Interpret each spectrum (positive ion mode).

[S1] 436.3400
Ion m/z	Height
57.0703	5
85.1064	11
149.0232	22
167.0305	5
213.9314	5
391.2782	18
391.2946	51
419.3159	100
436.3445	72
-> Tentative composition C26H46NO4+. Estimated probability 0.72. RT 4.7 min.
Peak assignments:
- 57.0703 = C4H9+
- 149.0232 = C8H5O3+
- 419.3159 = C26H43O4+ loss of NH3
- 436.3445 = C26H46NO4+ (precursor)

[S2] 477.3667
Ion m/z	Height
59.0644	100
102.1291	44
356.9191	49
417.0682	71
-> Tentative composition C28H49N2O4+. Another ion of the same compound would help confirm this. RT 4.7 min.

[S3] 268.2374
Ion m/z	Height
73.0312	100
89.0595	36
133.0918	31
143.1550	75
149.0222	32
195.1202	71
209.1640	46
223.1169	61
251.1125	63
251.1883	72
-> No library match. No formula scored well. Neutral losses: C3H9N to 209.1640. By mass alone: 143.1550 C8H19N2+. RT 4.8 min.

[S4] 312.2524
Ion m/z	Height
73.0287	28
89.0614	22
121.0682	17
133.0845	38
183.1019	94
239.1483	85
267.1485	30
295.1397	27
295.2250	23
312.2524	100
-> Tentatively NP-40, CC(C)(C)CC(C)(C)c1ccc(OCCOCCO)cc1 or a related isomer (C18H30O3, [M+NH4]+). RT 4.8 min.

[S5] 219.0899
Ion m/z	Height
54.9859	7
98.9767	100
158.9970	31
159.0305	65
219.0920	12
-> Reads as metal adduct ion. Estimated probability 0.71. RT 4.8 min.

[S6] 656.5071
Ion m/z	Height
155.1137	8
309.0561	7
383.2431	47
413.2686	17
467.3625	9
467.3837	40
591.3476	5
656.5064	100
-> Ion formula C37H70NO8+; adduct and structure open. A better scan would help confirm this. RT 4.8 min.

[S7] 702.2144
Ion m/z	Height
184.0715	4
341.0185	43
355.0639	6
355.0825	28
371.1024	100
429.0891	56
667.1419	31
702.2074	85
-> Reads as siloxane background ion. A better scan would help confirm this. Estimated probability 0.80. RT 4.8 min.

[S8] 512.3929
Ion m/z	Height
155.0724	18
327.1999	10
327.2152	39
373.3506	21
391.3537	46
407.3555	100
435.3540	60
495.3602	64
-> Ion formula C29H54NO6+; adduct and structure open. A better scan would help confirm this. RT 4.9 min.

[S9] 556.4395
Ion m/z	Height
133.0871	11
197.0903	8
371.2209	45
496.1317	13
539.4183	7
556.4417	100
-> Ion formula C28H62NO9+; adduct and structure open. RT 4.9 min.

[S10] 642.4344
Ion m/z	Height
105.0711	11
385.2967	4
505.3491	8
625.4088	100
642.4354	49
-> Tentative composition C38H60NO7+. Estimated probability 0.51. RT 4.9 min.
Structure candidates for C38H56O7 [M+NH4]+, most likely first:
- CCCCCCCCCCCCCCCC(=O)OCC(O)C1OC(c2ccc(C)cc2)OC2COC(c3ccc(C)cc3)OC21 (in silico) 0.10
- none of these 0.90
Peak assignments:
- 385.2967 = C22H41O5+
- 625.4088 = C38H57O7+ loss of NH3
- 642.4354 = C38H60NO7+ (precursor)

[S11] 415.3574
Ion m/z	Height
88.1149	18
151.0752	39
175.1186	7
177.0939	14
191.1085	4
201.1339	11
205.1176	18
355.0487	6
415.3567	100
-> Tentative composition C28H47O2+. A better scan would help confirm this. RT 4.9 min.

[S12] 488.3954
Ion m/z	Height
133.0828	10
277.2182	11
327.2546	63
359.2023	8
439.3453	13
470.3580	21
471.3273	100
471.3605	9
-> Ion formula C27H54NO6+; adduct and structure open. RT 4.9 min.

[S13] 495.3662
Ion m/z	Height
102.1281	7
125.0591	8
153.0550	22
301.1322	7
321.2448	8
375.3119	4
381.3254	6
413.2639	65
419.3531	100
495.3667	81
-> Tentative composition C29H51O6+. Another ion of the same compound would help confirm this. Estimated probability 0.54. RT 4.9 min.
Peak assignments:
- 125.0591 = C7H9O2+
- 153.0550 = C8H9O3+
- 375.3119 = C21H43O5+
- 419.3531 = C27H47O3+ loss of C2H4O3
- 495.3667 = C29H51O6+ (precursor)

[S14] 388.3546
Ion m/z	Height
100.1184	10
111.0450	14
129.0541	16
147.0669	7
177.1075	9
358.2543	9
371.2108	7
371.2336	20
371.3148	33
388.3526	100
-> Ion formula C24H47NNaO+; adduct and structure open. Another ion of the same compound would help confirm this. RT 5.1 min.

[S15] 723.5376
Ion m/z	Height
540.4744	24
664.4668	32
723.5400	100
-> A weak lead: SM 34:2;O2, C39H77N2O6P, [M+Na]+. Estimated probability 0.55. RT 5.2 min.
Peak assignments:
- 664.4668 = C36H68NNaO6P+ loss of C3H9N
- 723.5400 = C39H77N2NaO6P+ (precursor)

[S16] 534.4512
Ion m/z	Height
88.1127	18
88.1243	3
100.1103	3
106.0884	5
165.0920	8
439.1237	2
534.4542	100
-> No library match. Formula candidates: C33H60NO4+, score 0.30. By mass alone: 165.0920 C10H13O2+, 88.1127 C5H14N+. RT 5.3 min.

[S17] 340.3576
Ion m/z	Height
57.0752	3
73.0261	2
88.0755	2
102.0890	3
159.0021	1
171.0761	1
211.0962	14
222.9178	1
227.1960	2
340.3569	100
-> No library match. No formula scored well. By mass alone: 88.0755 C4H10NO+. RT 5.3 min.

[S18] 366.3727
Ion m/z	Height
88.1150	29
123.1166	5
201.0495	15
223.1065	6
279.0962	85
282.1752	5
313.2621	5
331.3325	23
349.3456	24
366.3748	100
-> Tentative composition C24H48NO+. RT 5.4 min.

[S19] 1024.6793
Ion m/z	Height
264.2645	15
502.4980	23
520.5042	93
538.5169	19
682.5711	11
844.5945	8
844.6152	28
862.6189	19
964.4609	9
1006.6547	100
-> Ion formula C52H98NO18+; adduct and structure open. RT 5.6 min.

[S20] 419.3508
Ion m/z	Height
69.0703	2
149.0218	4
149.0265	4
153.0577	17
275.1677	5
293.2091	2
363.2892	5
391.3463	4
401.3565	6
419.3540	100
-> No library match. No formula scored well. Neutral losses: C4H8 to 363.2892. By mass alone: 69.0703 C5H9+. RT 5.7 min.

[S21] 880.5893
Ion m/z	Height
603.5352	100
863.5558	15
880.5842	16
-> Ion C45H87NO13P+, likely [M+NH4]+ of C45H83O13P; structure open. Estimated probability 0.82. RT 5.8 min.
Peak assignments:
- 603.5352 = C39H71O4+
- 880.5842 = C45H87NO13P+ (precursor)

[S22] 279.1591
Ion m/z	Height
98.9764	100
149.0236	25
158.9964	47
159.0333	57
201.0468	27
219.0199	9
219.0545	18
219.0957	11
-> Reads as calcium adduct ion (CaC10H27N2O4+). Estimated probability 0.73. RT 6.0 min.

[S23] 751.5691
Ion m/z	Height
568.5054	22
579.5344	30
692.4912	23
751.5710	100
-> Tentative composition C41H81N2NaO6P+. RT 6.1 min.

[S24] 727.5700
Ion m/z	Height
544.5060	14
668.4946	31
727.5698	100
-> Ion formula C39H81N2NaO6P+; adduct and structure open. A better scan would help confirm this. RT 6.1 min.

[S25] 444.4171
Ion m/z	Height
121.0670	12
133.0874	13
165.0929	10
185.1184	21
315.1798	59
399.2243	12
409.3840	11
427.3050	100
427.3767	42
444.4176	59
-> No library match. No formula scored well. RT 6.1 min.

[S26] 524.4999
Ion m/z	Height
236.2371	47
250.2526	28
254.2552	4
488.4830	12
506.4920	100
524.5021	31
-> A weak lead: Cer 33:1;O2, C33H65NO3, [M+H]+. Estimated probability 0.51. RT 6.5 min.
Peak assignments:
- 236.2371 = C16H30N+
- 250.2526 = C17H32N+
- 488.4830 = C33H62NO+ loss of 2 H2O
- 506.4920 = C33H64NO2+ loss of H2O
- 524.5021 = C33H66NO3+ (precursor)

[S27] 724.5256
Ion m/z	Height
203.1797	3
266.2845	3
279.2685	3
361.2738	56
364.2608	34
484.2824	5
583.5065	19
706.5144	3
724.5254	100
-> A weak lead: PE O-36:5, C41H74NO7P, [M+H]+. Estimated probability 0.59. RT 6.6 min.
Peak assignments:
- 203.1797 = C15H23+
- 266.2845 = C18H36N+
- 279.2685 = C19H35O+
- 361.2738 = C23H37O3+
- 364.2608 = C18H39NO4P+
- 484.2824 = C25H43NO6P+
- 583.5065 = C39H67O3+
- 706.5144 = C41H73NO6P+ loss of H2O
- 724.5254 = C41H75NO7P+ (precursor)

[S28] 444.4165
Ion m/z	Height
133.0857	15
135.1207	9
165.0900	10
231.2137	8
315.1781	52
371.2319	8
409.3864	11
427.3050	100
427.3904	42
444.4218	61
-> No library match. No formula scored well. Neutral losses: NH3 to 427.3904. RT 6.7 min.

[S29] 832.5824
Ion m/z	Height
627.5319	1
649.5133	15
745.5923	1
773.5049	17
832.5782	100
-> Ion C46H84NNaO8P+, likely [M+Na]+ of C46H84NO8P; structure open. Estimated probability 0.80. RT 6.9 min.
Peak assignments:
- 773.5049 = C43H75NaO8P+ loss of C3H9N
- 832.5782 = C46H84NNaO8P+ (precursor)

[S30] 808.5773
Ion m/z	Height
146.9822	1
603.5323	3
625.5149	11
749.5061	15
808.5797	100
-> Tentative composition C44H84NNaO8P+. Estimated probability 0.64. RT 7.0 min.
Peak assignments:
- 146.9822 = C2H5NaO4P+
- 749.5061 = C41H75NaO8P+ loss of C3H9N
- 808.5797 = C44H84NNaO8P+ (precursor)

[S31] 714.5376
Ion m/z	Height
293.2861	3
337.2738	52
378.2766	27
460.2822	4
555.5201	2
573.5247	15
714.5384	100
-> Tentative composition C40H77NO7P+. RT 7.0 min.
Peak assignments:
- 337.2738 = C21H37O3+
- 378.2766 = C19H41NO4P+
- 460.2822 = C23H43NO6P+
- 573.5247 = C38H69O3+
- 714.5384 = C40H77NO7P+ (precursor)

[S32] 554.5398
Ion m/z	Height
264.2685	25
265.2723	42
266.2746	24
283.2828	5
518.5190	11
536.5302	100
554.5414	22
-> Ion formula C35H70NO3+; adduct and structure open. The selected precursor is its M+2 isotope peak. RT 7.1 min.

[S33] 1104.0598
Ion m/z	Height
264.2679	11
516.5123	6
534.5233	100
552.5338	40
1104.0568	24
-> Tentative composition C70H139N2O6+. Much of the strong signal is not assigned to this ion. RT 7.1 min.

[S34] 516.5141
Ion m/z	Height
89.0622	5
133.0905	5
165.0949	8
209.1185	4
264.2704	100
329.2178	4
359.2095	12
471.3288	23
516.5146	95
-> Tentative composition C35H66NO+. Another ion of the same compound would help confirm this. RT 7.1 min.

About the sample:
Source: Homo sapiens
Study design: Study of how chronic exercise training and an acute exercise session affect metabolic risk factors and adipose tissue in overweight adults. Adipose tissue was sampled before and one hour after a 1 h exercise session. Pooled plasma, lipid standards and experiment pools serve as controls.
Sample metadata: method: QTOF positive mode; treatment: before acute exercise; material: subcutaneous adipose tissue
Data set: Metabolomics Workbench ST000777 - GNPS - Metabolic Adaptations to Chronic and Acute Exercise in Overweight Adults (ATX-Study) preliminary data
